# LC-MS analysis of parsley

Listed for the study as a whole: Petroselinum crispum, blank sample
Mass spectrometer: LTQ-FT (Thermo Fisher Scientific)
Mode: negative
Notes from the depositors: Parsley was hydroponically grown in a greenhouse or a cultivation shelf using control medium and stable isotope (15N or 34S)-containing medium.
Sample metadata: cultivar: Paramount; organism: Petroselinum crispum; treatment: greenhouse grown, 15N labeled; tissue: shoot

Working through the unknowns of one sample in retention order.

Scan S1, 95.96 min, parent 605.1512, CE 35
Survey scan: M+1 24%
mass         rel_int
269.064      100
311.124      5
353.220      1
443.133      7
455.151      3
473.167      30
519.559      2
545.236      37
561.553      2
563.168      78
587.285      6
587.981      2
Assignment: Tentative composition C28H29O15-. A better scan would help confirm this. Much of the strong signal is not assigned to this ion.

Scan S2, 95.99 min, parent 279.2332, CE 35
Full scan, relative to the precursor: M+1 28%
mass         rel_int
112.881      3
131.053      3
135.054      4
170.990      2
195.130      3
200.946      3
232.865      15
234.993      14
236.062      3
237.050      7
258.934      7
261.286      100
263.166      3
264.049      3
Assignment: Tentative composition C18H31O2-. Possibly formed in the source. Much of the strong signal is not assigned to this ion.

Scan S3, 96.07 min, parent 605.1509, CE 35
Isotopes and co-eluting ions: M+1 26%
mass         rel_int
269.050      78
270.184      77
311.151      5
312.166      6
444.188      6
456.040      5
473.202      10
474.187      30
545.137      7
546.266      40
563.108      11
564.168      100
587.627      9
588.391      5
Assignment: Tentative composition C28H29O15-. Much of the strong signal is not assigned to this ion.

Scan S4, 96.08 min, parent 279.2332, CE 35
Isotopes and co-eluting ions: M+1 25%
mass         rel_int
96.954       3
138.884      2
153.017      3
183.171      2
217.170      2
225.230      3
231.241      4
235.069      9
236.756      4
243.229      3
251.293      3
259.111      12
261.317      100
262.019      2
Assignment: Tentative composition C18H31O2-. Possibly formed in the source. Much of the strong signal is not assigned to this ion.

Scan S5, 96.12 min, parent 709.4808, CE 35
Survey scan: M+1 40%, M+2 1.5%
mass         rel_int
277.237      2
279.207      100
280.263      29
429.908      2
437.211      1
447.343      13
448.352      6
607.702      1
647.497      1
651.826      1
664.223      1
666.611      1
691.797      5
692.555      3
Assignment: Ion formula C40H70O8P-; adduct and structure open. A better scan would help confirm this.

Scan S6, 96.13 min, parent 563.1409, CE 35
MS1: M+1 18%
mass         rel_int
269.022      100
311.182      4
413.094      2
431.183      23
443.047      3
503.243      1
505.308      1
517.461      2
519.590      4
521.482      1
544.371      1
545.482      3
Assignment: Tentative composition C26H27O14-. A better scan would help confirm this.

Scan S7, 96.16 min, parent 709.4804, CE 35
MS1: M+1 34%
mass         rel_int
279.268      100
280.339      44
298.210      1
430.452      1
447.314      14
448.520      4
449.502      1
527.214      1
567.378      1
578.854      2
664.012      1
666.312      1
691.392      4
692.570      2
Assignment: Ion formula C40H70O8P-; adduct and structure open. A better scan would help confirm this.

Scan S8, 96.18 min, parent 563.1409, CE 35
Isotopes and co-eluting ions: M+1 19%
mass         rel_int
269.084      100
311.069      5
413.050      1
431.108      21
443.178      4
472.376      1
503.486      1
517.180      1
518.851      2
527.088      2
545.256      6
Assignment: Tentative composition C26H27O14-. A better scan would help confirm this.
